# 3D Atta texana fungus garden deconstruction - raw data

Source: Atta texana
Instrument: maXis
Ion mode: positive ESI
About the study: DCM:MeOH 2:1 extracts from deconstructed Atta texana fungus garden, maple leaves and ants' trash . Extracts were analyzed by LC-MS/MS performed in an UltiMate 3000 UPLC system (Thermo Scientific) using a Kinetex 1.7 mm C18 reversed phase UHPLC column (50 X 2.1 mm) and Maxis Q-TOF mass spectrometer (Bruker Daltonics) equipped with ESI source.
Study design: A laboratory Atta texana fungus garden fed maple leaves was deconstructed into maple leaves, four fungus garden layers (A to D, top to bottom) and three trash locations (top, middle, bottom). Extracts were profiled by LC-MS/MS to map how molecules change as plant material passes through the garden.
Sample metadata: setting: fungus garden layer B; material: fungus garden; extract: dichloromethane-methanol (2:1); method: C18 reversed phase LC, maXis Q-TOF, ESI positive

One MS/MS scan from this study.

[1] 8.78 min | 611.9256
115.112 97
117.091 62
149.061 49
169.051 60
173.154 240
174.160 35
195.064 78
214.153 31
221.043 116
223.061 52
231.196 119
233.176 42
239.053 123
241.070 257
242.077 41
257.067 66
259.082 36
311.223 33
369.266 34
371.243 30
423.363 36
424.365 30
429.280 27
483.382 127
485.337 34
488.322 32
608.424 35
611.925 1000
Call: By mass alone: 173.154 C10H21O2+, 115.112 C7H15O+.
